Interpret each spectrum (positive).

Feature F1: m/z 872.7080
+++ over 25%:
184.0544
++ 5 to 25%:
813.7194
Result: The ion is C50H99NO8P+. A better scan would help confirm this. Much of the strong signal is not assigned to this ion. Eluted at 24.9 min.

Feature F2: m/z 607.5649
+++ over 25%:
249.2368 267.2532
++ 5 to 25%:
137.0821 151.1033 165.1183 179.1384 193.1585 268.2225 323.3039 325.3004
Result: The ion is C39H75O4+. A better scan would help confirm this. Eluted at 24.9 min.

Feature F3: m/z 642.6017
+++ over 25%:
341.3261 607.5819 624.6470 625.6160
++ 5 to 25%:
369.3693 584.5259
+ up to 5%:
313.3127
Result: Ion formula probably C39H80NO5+. Eluted at 25.0 min.

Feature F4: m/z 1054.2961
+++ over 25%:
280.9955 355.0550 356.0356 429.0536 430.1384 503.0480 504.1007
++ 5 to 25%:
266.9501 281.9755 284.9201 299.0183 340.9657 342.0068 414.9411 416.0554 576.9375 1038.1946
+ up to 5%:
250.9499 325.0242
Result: Likely siloxane background ion. A better scan would help confirm this. Confidence 0.93. Eluted at 25.0 min.

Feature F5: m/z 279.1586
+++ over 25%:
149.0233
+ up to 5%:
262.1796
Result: C16H23O4+; most likely C16H22O4 as [M+H]+. No structure assigned. Likely class: Benzene and substituted derivatives. Confidence 0.98. Eluted at 25.1 min.
Structure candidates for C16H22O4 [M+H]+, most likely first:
- 0.30 Dibutyl phthalate, CCCCOC(=O)c1ccccc1C(=O)OCCCC
- 0.11 Diisobutyl phthalate, CC(C)COC(=O)c1ccccc1C(=O)OCC(C)C
- 0.07 MEHP, CCCCC(CC)COC(=O)c1ccccc1C(=O)O
- 0.05 Octyl hydrogen phthalate, CCCCCCCCOC(=O)c1ccccc1C(=O)O
- 0.47 none of these
Peak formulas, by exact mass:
- 149.0233 = C8H5O3+

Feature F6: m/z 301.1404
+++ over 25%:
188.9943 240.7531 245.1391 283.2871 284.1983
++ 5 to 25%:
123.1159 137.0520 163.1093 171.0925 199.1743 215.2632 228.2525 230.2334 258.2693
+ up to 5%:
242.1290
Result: Ion formula probably C16H22NaO4+. A better scan would help confirm this. Eluted at 25.1 min.

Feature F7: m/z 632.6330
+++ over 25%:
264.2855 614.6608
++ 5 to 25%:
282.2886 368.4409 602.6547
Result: The ion is C42H82NO2+. A better scan would help confirm this. Much of the strong signal is not assigned to this ion. Eluted at 25.2 min.

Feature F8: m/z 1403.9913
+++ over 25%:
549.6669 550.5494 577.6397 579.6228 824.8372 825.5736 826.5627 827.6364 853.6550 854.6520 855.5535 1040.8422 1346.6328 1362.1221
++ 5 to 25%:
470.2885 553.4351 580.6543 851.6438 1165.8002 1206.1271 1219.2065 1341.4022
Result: Ion formula probably C77H145O17P2+. Another ion of the same compound would help confirm this. Much of the strong signal is not assigned to this ion. Eluted at 25.2 min.

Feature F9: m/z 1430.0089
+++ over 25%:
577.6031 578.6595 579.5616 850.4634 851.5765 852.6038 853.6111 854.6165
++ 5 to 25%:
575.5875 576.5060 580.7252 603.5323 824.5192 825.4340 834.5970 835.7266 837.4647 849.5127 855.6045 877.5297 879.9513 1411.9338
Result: Ion formula probably C79H147O17P2+. Another ion of the same compound would help confirm this. Much of the strong signal is not assigned to this ion. Eluted at 25.3 min.

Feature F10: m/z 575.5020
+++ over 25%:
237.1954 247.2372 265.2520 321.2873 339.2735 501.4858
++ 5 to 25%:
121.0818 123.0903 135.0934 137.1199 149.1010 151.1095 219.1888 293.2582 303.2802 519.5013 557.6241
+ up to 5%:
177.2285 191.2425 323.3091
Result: Ion formula probably C37H67O4+. Eluted at 25.3 min.

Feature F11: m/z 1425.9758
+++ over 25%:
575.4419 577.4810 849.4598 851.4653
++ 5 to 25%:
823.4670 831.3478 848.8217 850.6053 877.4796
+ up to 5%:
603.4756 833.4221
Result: Ion formula probably C77H144NaO17P2+. A better scan would help confirm this. Much of the strong signal is not assigned to this ion. Eluted at 25.3 min.

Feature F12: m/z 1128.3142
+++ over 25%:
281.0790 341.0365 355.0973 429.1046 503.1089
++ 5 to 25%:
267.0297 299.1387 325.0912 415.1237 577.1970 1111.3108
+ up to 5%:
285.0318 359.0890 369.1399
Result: Likely siloxane background ion. A better scan would help confirm this. Confidence 0.93. Eluted at 25.4 min.

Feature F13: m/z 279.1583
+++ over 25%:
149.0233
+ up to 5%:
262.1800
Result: C16H23O4+; most likely C16H22O4 as [M+H]+. No structure assigned. Likely class: Benzene and substituted derivatives. Confidence 0.75. Eluted at 25.4 min.
Structure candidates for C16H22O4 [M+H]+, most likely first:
- 0.29 Diisobutyl phthalate, CC(C)COC(=O)c1ccccc1C(=O)OCC(C)C
- 0.07 Dibutyl phthalate, CCCCOC(=O)c1ccccc1C(=O)OCCCC
- 0.06 Octyl hydrogen phthalate, CCCCCCCCOC(=O)c1ccccc1C(=O)O
- 0.05 MEHP, CCCCC(CC)COC(=O)c1ccccc1C(=O)O
- 0.53 none of these
Peak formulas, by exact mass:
- 149.0233 = C8H5O3+

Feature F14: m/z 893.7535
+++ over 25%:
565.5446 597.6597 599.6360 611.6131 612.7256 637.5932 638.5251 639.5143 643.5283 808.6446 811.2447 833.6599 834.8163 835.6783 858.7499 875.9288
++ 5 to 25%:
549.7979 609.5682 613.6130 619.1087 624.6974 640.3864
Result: The ion is C53H101N2O8+. Another ion of the same compound would help confirm this. Eluted at 25.6 min.

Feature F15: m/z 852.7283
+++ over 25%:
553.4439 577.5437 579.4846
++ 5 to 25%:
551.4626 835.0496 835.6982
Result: The ion is C51H98NO8+. Likely class: Glycerolipids. A better scan would help confirm this. Confidence 0.97. Eluted at 25.6 min.
Peak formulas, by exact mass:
- 553.4439 = C33H61O6+
- 579.4846 = C32H67O8+
- 835.6982 = C51H95O8+ loss of NH3

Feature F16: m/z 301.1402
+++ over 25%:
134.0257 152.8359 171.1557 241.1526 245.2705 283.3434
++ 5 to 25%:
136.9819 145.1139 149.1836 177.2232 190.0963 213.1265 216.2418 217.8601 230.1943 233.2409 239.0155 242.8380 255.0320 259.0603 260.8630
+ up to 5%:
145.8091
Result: Ion formula probably C16H22NaO4+. A better scan would help confirm this. Eluted at 25.8 min.

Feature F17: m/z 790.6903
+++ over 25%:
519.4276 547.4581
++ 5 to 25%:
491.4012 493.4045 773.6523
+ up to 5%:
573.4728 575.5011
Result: The ion is C49H92NO6+. Likely class: Glycerolipids. A better scan would help confirm this. Confidence 0.94. Eluted at 25.9 min.
Peak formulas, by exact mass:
- 519.4276 = C32H57NO4+•
- 547.4581 = C34H61NO4+•
- 575.5011 = C37H67O4+

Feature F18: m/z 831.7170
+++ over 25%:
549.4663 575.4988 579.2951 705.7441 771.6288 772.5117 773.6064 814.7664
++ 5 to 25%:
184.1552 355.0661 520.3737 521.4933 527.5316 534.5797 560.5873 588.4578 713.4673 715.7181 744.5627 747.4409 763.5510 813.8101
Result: The ion is C51H95N2O6+. Another ion of the same compound would help confirm this. Eluted at 26.0 min.

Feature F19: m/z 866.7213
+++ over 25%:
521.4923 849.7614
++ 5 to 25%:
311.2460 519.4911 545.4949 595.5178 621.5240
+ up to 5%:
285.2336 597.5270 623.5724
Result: C55H96NO6+; most likely C55H92O6 as [M+NH4]+. No structure assigned. Likely class: Glycerolipids. A better scan would help confirm this. Confidence 0.93. Eluted at 26.3 min.
Peak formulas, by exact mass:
- 519.4911 = C38H63+
- 521.4923 = C34H65O3+
- 597.5270 = C40H69O3+
- 621.5240 = C42H69O3+

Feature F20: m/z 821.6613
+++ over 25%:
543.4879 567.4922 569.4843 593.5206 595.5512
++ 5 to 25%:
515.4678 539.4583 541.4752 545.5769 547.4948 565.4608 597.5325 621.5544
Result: Ion formula probably C51H90NaO6+. A better scan would help confirm this. Eluted at 26.3 min.

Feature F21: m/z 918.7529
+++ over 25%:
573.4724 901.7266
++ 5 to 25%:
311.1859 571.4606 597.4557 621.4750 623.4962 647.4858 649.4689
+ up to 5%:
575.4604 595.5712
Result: Ion formula probably C59H100NO6+. Confidence 0.85. Eluted at 26.4 min.
Peak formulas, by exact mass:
- 311.1859 = C17H27O5+
- 571.4606 = C36H61NO4+•
- 573.4724 = C36H63NO4+•
- 621.4750 = C40H63NO4+•
- 901.7266 = C59H97O6+ loss of NH3

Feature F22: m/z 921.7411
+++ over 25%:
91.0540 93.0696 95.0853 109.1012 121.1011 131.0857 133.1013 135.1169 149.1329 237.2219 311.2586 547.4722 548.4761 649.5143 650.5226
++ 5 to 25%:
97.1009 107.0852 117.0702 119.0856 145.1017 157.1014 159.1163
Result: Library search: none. No confident formula. Low-mass fragments fit 159.1163 C12H15+, 157.1014 C12H13+, 149.1329 C11H17+, 145.1017 C11H13+, 135.1169 C10H15+, 133.1013 C10H13+, 131.0857 C10H11+, 121.1011 C9H13+, 119.0856 C9H11+, 117.0702 C9H9+, 109.1012 C8H13+, 107.0852 C8H11+, 97.1009 C7H13+, 95.0853 C7H11+, 93.0696 C7H9+, 91.0540 C7H7+. Eluted at 26.5 min.

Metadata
Organism: Homo sapiens
Mass spectrometer: LTQ Orbitrap Velos
Sample metadata: material: cultured cells (lipid extract); time: 48 h post infection; method: positive ion mode lipidomics, LC-MS/MS; strain: Huh7 cell line; treatment: mock infection
Title: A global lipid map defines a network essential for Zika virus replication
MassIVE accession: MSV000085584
